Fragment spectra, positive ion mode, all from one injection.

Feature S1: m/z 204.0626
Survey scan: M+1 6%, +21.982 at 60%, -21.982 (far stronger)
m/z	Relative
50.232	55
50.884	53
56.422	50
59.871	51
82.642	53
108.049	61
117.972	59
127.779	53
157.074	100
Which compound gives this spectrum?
The ion is C9H11NNaO3+. This ion alone may not settle the call. Some main peaks are unassigned, so the spectrum may be mixed. It comes off at 563 s. Collision energy 40.

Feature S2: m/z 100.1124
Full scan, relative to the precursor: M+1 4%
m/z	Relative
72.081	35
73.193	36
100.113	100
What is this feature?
The ion is C6H14N+. Possibly formed in the source. It comes off at 562 s. Collision energy 40.

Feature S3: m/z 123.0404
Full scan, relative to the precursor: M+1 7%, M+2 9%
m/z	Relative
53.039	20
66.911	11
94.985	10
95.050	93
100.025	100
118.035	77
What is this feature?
Not annotated. It comes off at 576 s. Collision energy 40.

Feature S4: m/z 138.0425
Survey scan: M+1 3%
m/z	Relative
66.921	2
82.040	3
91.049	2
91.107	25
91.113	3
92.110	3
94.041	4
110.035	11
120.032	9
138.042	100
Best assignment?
Mass differences fit H2O to 120.032. It comes off at 448 s. Collision energy 40.

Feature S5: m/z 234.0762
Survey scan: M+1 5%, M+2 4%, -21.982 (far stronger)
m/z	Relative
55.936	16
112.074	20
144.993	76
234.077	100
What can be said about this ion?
Tentative composition C7H17NNaO4S+. Class: Organic sulfonic acids and derivatives. (p = 0.76). It comes off at 481 s. Collision energy 40.
Peak formulas, by exact mass: 234.077 C7H17NNaO4S+ precursor | 144.993 C3H6NaO3S+ (loss of C4H11NO) | 112.074 C4H11NNaO+

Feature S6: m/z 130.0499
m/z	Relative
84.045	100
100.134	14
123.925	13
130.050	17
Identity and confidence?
Ion C5H8NO3+, likely [M+H]+ of C5H7NO3; structure open. (p = 0.77). It comes off at 453 s. Collision energy 40.
Candidates for C5H7NO3 [M+H]+, with the chance of each: 0.22 Pyroglutamic acid, O=C1CCC(C(=O)O)N1 | 0.78 something else
Peak formulas, by exact mass: 130.050 C5H8NO3+ precursor | 84.045 C4H6NO+ (loss of CH2O2)

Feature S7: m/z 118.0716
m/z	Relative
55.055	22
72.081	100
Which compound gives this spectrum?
Not annotated. The spectrum may be mixed. It comes off at 539 s. Collision energy 40.

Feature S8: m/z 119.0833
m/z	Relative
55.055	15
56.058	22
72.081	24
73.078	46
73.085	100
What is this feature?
Mass differences fit CH2O2 to 73.078. The spectrum may be mixed. It comes off at 525 s. Collision energy 40.

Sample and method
MS platform: Thermo Q Exactive Orbitrap
Preparation in this study: DMEM plus 10% FBS, with or without 0.2 mM hydrogen peroxide for 30 min, frozen, extracted with methanol plus amino acid internal standards, dried, reconstituted. ZIC-pHILIC column, Q Exactive Orbitrap.
Material: DMEM with 10% fetal bovine serum
Run type: medium control
Treatment: untreated
This injection: chromatography: HILIC; SeQuant ZIC-pHILIC 5um polymer, 150x2.1mm; group: NT
Study: Identifying a tryptophan derivative in hydrogen peroxide-treated cell culture medium
